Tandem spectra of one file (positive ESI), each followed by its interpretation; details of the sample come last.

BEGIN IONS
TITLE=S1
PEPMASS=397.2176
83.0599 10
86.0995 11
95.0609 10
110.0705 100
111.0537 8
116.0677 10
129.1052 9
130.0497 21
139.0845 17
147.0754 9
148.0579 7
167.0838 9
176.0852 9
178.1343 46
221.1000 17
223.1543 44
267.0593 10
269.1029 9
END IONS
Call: [M+H]+ of C17H28N6O5; a weak lead is CC(C)CC(NC(=O)C(N)Cc1cnc[nH]1)C(=O)NC(CCC(N)=O)C(=O)O or something close to it. Likely class: Polypeptides. A better scan would help confirm this. Confidence 0.51. RT = 26 s.
Peak assignments: m/z 269.1029 C14H13N4O2+; m/z 178.1343 C10H16N3+; m/z 167.0838 C13H11+; m/z 147.0754 C5H11N2O3+; m/z 130.0497 C5H8NO3+; m/z 110.0705 C5H8N3+; m/z 95.0609 C5H7N2+; m/z 83.0599 C4H7N2+
Chance of each structure for C17H28N6O5 [M+H]+: CC(C)CC(NC(=O)C(N)Cc1cnc[nH]1)C(=O)NC(CCC(N)=O)C(=O)O (8%); CCC(C)C(NC(=O)C(N)Cc1cnc[nH]1)C(=O)NC(CCC(N)=O)C(=O)O (3%); not listed (89%)

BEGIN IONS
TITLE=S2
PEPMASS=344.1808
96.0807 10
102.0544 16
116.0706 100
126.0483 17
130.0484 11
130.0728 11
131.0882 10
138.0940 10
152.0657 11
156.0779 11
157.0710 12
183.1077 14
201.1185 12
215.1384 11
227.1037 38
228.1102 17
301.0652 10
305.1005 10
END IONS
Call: Best ion formula, uncertain: C15H26N3O6+. Confidence 0.57. RT = 91 s.
Peak assignments: m/z 227.1037 C10H15N2O4+; m/z 215.1384 C10H19N2O3+; m/z 152.0657 C3H10N3O4+; m/z 130.0484 C5H8NO3+; m/z 116.0706 C5H10NO2+; m/z 102.0544 C4H8NO2+; m/z 96.0807 C6H10N+
Chance of each structure for C15H25N3O6 [M+H]+: Glu-Val-Pro, CC(C)C(NC(=O)C(N)CCC(=O)O)C(=O)N1CCCC1C(=O)O (13%); Asp-Leu-Pro, CC(C)CC(NC(=O)C(N)CC(=O)O)C(=O)N1CCCC1C(=O)O (7%); Asp-Ile-Pro, CCC(C)C(NC(=O)C(N)CC(=O)O)C(=O)N1CCCC1C(=O)O (5%); not listed (75%)

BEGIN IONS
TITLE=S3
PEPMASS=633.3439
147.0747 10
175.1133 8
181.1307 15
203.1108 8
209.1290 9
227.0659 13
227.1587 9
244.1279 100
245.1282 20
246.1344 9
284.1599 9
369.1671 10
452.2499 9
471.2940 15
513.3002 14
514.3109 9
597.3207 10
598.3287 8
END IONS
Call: Precursor loses 2 H2O to 597.3207. By mass alone: 147.0747 C5H11N2O3+. RT = 160 s

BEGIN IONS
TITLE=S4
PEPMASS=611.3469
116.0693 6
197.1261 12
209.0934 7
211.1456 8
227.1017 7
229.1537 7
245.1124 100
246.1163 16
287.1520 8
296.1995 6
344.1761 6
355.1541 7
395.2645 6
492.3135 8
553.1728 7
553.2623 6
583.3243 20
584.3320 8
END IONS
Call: By mass alone: 116.0693 C5H10NO2+. RT = 265 s

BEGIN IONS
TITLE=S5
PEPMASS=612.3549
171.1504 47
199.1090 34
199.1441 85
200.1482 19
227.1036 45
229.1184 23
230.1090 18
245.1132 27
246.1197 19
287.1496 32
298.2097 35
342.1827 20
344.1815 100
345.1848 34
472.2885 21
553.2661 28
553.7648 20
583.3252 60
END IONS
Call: Not annotated. RT = 268 s

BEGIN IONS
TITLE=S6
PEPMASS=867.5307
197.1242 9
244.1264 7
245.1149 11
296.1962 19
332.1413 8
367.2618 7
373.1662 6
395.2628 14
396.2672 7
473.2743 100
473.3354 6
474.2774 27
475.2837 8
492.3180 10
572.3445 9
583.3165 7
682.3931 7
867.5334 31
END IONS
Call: Ion C45H71N8O9+, likely [M+H]+ of C45H70N8O9; structure open. A better scan would help confirm this. Confidence 0.74. RT = 279 s.
Peak assignments: m/z 867.5334 C45H71N8O9+ precursor; m/z 583.3165 C25H43N8O8+; m/z 296.1962 C15H26N3O3+

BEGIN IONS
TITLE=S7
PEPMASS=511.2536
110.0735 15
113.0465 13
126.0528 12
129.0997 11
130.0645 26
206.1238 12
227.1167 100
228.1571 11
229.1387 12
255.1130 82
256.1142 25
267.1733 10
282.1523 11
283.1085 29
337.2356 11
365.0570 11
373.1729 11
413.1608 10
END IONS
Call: Ion C27H35N4O6+, likely [M+H]+ of C27H34N4O6; structure open. A better scan would help confirm this. Confidence 0.88. RT = 281 s.
Peak assignments: m/z 413.1608 C24H21N4O3+ loss of C3H14O3; m/z 373.1729 C20H25N2O5+; m/z 283.1085 C16H15N2O3+; m/z 267.1733 C19H23O+; m/z 255.1130 C15H15N2O2+; m/z 227.1167 C14H15N2O+; m/z 130.0645 C9H8N+

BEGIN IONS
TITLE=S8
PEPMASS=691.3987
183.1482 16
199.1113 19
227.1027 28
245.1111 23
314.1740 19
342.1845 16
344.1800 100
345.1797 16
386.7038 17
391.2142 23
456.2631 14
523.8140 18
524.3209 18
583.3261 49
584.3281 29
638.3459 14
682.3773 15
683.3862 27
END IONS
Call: No annotation. RT = 286 s

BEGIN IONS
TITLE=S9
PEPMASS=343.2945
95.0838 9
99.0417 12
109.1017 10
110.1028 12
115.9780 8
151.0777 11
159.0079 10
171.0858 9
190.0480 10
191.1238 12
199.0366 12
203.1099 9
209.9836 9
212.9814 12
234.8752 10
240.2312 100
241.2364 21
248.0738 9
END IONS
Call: Best ion formula, uncertain: C19H39N2O3+. Likely class: Carboxylic acids and derivatives. Confidence 0.90. RT = 329 s.
Peak assignments: m/z 240.2312 C15H30NO+; m/z 109.1017 C8H13+

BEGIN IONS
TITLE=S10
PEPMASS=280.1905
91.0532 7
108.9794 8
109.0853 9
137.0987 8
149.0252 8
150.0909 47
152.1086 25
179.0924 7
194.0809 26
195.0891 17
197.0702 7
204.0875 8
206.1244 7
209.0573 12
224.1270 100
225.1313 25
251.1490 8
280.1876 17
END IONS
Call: Ion C16H26NO3+, likely [M+H]+ of C16H25NO3; structure open. Confidence 0.80. RT = 408 s.
Peak assignments: m/z 280.1876 C16H26NO3+ precursor; m/z 224.1270 C12H18NO3+ loss of C4H8; m/z 194.0809 C10H12NO3+ loss of C6H14; m/z 150.0909 C9H12NO+; m/z 91.0532 C7H7+

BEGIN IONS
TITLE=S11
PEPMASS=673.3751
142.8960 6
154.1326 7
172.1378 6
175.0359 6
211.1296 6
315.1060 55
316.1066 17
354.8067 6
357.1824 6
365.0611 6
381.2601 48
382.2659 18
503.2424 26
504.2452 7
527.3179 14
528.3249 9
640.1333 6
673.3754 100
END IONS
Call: Best ion formula, uncertain: C32H58NaO13+. Confidence 0.62. RT = 415 s.
Peak assignments: m/z 673.3754 C32H58NaO13+ precursor; m/z 527.3179 C26H48NaO9+; m/z 503.2424 C22H40NaO11+; m/z 211.1296 C10H20NaO3+; m/z 175.0359 C8H8NaO3+
Chance of each structure for C32H58O13 [M+Na]+: Rha-Rha-C10-C10, CCCCCCCC(CC(=O)O)OC(=O)CC(CCCCCCC)OC1OC(C)C(O)C(O)C1OC1OC(C)C(O)C(O)C1O (30%); CCCCCCCC(CC(=O)O)OC(=O)CC(CCCCCCC)OC1OC(C)C(O)C(OC2OC(C)C(O)C(O)C2O)C1O (7%); CCCCCC(C)C(CC(=O)O)OC(=O)CC(OC1OC(C)C(O)C(O)C1OC1OC(C)C(O)C(O)C1O)C(C)CCCCC (5%); not listed (58%)

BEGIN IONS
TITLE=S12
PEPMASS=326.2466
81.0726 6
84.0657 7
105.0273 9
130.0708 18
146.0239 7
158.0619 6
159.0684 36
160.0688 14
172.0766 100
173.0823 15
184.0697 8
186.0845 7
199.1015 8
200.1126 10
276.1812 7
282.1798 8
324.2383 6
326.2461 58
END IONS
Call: Ion C22H32NO+, likely [M+H]+ of C22H31NO; structure open. Confidence 0.82. RT = 436 s.
Peak assignments: m/z 326.2461 C22H32NO+ precursor; m/z 172.0766 C11H10NO+

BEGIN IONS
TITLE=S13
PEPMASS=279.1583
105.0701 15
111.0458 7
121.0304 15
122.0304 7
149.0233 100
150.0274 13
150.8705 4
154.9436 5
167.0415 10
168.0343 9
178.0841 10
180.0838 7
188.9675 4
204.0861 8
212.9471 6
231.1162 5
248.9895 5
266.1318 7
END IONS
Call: Ion C16H23O4+, likely [M+H]+ of C16H22O4; structure open. Likely class: Benzene and substituted derivatives. Confidence 0.79. RT = 442 s.
Peak assignments: m/z 149.0233 C8H5O3+; m/z 105.0701 C8H9+
Chance of each structure for C16H22O4 [M+H]+: Dibutyl phthalate, CCCCOC(=O)c1ccccc1C(=O)OCCCC (30%); Diisobutyl phthalate, CC(C)COC(=O)c1ccccc1C(=O)OCC(C)C (5%); MEHP, CCCCC(CC)COC(=O)c1ccccc1C(=O)O (3%); not listed (62%)

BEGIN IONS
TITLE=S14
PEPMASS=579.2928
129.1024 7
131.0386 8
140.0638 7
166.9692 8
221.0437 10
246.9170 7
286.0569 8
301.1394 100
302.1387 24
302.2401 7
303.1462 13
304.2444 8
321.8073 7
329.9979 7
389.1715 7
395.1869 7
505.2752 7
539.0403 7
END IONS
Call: Best ion formula, uncertain: C32H44NaO8+. A better scan would help confirm this. Confidence 0.82. RT = 442 s.
Peak assignments: m/z 395.1869 C24H27O5+; m/z 389.1715 C23H26NaO4+; m/z 301.1394 C16H22NaO4+; m/z 221.0437 C11H9O5+

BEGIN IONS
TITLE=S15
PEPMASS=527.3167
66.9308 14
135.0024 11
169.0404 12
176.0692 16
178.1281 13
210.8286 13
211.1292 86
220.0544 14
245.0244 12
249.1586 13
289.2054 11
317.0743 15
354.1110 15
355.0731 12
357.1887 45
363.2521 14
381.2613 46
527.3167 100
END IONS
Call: [M+Na]+ of C26H48O9; a weak lead is Rha-C10-C10, CCCCCCCC(CC(=O)O)OC(=O)CC(CCCCCCC)OC1OC(C)C(O)C(O)C1O or something close to it. Confidence 0.54. RT = 444 s.
Peak assignments: m/z 527.3167 C26H48NaO9+ precursor; m/z 363.2521 C20H36NaO4+; m/z 211.1292 C10H20NaO3+
Chance of each structure for C26H48O9 [M+Na]+: Rha-C10-C10, CCCCCCCC(CC(=O)O)OC(=O)CC(CCCCCCC)OC1OC(C)C(O)C(O)C1O (54%); not listed (46%)

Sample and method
Species: Pseudomonas aeruginosa
MS platform: maXis
Study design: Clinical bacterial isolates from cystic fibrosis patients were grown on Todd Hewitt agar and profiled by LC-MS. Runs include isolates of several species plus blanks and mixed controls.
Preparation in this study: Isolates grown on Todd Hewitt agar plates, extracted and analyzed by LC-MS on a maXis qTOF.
Medium: Todd Hewitt agar
Material: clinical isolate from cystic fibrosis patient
Study: CF Strains Todd Hewitt Agar
Keywords: Cystic fibrosis, bacterial isolates
